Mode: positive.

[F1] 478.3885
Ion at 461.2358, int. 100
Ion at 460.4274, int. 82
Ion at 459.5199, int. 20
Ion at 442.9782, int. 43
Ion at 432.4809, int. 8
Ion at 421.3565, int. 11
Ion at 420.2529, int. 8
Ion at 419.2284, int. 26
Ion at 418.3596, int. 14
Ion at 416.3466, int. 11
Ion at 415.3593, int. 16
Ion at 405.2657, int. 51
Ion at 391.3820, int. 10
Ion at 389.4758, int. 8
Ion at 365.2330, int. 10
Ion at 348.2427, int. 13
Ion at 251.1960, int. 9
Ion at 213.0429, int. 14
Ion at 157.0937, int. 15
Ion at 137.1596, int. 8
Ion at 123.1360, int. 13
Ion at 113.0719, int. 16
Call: Ion formula probably C29H52NO4+. Much of the strong signal is not assigned to this ion. Retention 717 s.

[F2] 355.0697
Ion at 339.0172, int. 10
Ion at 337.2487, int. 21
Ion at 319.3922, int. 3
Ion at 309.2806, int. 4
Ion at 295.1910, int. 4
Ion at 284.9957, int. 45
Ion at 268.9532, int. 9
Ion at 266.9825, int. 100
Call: Reads as siloxane background ion. A better scan would help confirm this. Confidence 0.93. Retention 720 s.

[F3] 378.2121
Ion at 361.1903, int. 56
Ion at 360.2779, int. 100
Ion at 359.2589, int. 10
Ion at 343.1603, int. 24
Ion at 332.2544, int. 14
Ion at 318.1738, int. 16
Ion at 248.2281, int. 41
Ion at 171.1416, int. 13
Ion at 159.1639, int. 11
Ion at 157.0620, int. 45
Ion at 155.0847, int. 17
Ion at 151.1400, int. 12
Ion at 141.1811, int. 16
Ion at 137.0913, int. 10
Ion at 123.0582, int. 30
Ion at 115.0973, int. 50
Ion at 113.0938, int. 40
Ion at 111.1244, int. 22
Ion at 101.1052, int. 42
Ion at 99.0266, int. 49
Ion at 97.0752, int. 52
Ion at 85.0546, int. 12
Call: No confident match or formula. Retention 721 s.

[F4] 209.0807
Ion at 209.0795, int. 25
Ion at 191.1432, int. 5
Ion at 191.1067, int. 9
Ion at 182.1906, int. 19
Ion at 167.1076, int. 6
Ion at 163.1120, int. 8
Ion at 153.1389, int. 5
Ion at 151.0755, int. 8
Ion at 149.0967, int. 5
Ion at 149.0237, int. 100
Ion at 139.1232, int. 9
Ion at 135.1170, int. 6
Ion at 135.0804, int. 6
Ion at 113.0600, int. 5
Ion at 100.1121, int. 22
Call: Ion formula probably C11H13O4+. Confidence 0.53. Retention 721 s.
Fragment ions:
  m/z 113.0600 C6H9O2+ loss of C5H4O2
  m/z 135.0804 C9H11O+ loss of C2H2O3
  m/z 149.0237 C8H5O3+ loss of C3H8O
  m/z 151.0755 C9H11O2+ loss of C2H2O2
  m/z 209.0795 C11H13O4+ (precursor)

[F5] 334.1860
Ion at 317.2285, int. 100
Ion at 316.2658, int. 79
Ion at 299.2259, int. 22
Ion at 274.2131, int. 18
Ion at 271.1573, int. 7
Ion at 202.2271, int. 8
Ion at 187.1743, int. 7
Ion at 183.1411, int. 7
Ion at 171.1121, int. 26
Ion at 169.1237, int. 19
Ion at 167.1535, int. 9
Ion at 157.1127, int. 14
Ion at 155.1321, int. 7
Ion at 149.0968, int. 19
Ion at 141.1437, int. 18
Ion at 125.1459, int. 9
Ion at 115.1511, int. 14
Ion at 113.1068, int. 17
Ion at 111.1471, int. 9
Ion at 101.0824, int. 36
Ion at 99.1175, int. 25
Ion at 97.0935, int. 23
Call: Fragments with one fitting formula: 149.0968 C10H13O+, 101.0824 C3H9N4+, 99.1175 C7H15+. Retention 725 s.

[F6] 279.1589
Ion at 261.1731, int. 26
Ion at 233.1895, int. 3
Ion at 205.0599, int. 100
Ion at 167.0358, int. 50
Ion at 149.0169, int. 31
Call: Composition C16H23O4+; not identified further. A better scan would help confirm this. Much of the strong signal is not assigned to this ion. Retention 726 s.

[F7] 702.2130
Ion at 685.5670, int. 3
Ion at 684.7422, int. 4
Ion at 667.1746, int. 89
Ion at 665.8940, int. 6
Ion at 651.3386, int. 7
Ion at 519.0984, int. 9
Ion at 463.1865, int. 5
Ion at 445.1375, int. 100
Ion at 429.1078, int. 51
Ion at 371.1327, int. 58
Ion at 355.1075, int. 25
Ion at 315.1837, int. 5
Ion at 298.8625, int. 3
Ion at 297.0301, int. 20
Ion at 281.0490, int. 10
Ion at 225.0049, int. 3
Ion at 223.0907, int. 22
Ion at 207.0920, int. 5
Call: Reads as siloxane background ion. A better scan would help confirm this. Confidence 0.93. Retention 730 s.

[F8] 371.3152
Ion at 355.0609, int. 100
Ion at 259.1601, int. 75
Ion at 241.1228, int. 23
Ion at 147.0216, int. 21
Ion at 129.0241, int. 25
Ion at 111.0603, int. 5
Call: Ion formula probably C22H43O4+. A better scan would help confirm this. Much of the strong signal is not assigned to this ion. Retention 730 s.

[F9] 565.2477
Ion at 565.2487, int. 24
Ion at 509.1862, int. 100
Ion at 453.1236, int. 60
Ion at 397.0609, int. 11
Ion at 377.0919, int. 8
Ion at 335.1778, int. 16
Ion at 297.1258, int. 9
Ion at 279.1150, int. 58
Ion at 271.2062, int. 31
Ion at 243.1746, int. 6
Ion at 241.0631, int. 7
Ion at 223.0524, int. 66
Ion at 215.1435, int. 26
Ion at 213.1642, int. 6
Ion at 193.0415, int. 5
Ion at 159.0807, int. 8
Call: Ion formula probably C29H43O7P2+. Confidence 0.58. Retention 743 s.
Fragment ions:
  m/z 159.0807 C11H11O+
  m/z 213.1642 C16H21+
  m/z 215.1435 C15H19O+
  m/z 223.0524 C11H12O3P+
  m/z 241.0631 C11H14O4P+
  m/z 243.1746 C17H23O+
  m/z 271.2062 C19H27O+
  m/z 279.1150 C15H20O3P+
  m/z 297.1258 C15H22O4P+
  m/z 335.1778 C19H28O3P+
  m/z 377.0919 C15H23O7P2+
  m/z 397.0609 C17H19O7P2+
  m/z 453.1236 C21H27O7P2+
  m/z 509.1862 C25H35O7P2+ loss of C4H8
  m/z 565.2487 C29H43O7P2+ (precursor)

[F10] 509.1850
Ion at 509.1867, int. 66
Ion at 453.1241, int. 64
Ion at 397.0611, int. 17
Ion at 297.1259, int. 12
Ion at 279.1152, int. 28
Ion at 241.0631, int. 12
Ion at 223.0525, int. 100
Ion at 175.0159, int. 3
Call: Reads as metal adduct ion. Confidence 0.66. Retention 744 s.

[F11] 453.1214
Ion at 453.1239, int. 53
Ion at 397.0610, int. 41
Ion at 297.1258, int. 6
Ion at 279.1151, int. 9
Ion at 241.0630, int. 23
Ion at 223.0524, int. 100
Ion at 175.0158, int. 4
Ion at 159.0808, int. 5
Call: Ranked ion formulas (unconfirmed): C21H27O7P2+ 0.16. Retention 751 s.

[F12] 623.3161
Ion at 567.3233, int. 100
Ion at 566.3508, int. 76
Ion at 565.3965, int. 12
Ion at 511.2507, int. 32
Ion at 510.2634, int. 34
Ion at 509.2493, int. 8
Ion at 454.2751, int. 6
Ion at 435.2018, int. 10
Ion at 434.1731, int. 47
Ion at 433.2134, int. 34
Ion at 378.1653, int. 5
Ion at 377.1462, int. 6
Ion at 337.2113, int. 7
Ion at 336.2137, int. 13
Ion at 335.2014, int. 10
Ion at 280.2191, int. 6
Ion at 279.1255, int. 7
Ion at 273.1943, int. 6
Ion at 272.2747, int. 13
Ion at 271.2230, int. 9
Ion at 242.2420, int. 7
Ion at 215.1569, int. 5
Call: Ion formula probably C33H51O7P2+. What was isolated is the M+2 isotope of that ion. Retention 754 s.

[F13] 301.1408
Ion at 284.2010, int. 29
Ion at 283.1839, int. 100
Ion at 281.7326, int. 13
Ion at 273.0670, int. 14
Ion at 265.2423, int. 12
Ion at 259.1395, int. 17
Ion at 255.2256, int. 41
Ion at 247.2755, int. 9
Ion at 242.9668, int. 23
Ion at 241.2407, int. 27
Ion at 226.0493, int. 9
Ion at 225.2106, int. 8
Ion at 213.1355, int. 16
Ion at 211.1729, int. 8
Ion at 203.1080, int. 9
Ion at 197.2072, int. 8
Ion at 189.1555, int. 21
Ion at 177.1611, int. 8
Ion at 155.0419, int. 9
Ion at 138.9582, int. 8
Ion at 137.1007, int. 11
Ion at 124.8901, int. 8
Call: Ion formula probably C16H22NaO4+. Much of the strong signal is not assigned to this ion. Retention 761 s.

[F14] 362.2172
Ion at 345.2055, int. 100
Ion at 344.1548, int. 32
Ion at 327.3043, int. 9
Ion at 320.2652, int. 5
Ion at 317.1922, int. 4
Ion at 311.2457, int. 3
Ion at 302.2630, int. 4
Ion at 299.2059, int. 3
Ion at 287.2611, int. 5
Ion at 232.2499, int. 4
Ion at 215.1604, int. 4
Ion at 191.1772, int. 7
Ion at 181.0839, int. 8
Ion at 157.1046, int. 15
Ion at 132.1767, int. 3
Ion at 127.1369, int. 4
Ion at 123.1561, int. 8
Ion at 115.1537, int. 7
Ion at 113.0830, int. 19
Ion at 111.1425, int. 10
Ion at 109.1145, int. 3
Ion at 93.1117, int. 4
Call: Composition C17H32NO7+; not identified further. A better scan would help confirm this. Much of the strong signal is not assigned to this ion. Retention 762 s.

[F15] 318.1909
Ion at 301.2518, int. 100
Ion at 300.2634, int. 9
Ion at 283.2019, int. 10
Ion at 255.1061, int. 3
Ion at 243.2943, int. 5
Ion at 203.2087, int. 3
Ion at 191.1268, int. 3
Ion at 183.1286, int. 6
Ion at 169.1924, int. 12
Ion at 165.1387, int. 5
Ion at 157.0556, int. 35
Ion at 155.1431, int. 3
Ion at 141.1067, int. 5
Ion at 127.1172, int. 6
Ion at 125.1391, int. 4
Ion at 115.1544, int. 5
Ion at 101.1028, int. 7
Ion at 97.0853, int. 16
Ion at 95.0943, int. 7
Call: Composition C15H28NO6+; not identified further. A better scan would help confirm this. Much of the strong signal is not assigned to this ion. Retention 767 s.

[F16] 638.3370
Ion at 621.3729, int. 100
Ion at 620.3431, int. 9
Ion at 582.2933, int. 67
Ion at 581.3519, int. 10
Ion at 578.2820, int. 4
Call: Ion formula probably C33H54NO7P2+. Another ion of the same compound would help confirm this. Much of the strong signal is not assigned to this ion. Retention 768 s.

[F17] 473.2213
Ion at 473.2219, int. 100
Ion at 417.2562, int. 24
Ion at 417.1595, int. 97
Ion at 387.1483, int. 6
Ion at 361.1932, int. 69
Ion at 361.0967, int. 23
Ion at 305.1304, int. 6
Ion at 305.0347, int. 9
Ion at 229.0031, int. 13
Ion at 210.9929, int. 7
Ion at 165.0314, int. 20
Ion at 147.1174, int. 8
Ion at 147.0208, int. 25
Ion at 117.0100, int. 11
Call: Mass differences fit C4H8 to 417.1595. Fragments with one fitting formula: 147.1174 C11H15+. Retention 776 s.

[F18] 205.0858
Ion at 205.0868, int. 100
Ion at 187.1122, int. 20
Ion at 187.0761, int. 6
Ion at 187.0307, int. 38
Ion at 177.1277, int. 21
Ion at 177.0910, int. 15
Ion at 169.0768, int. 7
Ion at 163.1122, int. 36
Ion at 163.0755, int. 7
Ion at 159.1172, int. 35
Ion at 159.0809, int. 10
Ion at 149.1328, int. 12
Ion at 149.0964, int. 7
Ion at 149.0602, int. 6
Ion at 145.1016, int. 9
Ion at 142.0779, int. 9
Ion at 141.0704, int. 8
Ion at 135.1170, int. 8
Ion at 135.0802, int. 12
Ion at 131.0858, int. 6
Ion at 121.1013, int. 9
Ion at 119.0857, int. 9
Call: Ion formula probably C12H13O3+. Retention 777 s.

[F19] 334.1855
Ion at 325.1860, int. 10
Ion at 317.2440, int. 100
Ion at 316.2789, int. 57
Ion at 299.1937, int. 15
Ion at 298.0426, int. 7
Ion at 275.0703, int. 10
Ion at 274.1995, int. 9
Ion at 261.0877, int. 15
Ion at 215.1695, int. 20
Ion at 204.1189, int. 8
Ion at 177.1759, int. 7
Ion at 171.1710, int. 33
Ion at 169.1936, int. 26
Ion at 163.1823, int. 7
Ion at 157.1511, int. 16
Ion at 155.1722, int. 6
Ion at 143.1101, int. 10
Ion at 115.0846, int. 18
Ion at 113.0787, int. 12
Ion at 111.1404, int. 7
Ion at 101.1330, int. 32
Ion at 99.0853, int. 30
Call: Composition C15H28NO7+; not identified further. A better scan would help confirm this. Much of the strong signal is not assigned to this ion. Retention 778 s.

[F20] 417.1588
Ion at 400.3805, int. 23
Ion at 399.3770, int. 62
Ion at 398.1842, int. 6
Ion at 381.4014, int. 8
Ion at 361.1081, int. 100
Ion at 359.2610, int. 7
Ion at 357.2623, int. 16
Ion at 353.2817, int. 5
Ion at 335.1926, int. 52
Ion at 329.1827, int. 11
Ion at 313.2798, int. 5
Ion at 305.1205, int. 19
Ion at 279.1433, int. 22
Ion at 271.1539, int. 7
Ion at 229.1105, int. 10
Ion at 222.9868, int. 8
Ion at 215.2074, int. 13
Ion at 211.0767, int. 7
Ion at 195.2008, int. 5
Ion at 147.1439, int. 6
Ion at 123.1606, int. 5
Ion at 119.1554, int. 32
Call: Ion formula probably C19H31O6P2+. A better scan would help confirm this. Retention 786 s.

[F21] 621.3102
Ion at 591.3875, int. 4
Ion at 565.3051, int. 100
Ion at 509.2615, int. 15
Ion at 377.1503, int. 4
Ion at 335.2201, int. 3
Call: Composition C33H51O7P2+; not identified further. A better scan would help confirm this. Much of the strong signal is not assigned to this ion. Retention 797 s.

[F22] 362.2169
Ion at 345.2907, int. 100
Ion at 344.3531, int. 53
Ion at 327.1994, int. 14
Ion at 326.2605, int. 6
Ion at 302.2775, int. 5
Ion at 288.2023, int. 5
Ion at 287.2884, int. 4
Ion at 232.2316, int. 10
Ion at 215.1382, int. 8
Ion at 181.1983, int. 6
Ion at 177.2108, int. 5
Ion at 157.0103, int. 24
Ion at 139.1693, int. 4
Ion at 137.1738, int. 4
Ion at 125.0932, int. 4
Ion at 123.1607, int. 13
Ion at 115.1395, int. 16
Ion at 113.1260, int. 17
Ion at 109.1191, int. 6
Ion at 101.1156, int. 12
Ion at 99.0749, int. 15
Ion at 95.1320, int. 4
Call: Composition C17H32NO7+; not identified further. A better scan would help confirm this. Much of the strong signal is not assigned to this ion. Retention 798 s.

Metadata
Organism: Homo sapiens
Acquired on: LTQ Orbitrap Velos
Method: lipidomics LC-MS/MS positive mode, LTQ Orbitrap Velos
Time: 24 h
Material: hepatocarcinoma cell line cells
Treatment: mock infection (no virus)
Extract: chloroform/methanol lipid phase (MPLEx)
Project: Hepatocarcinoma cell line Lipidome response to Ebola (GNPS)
Keywords: omics, lipidomics, Ebola
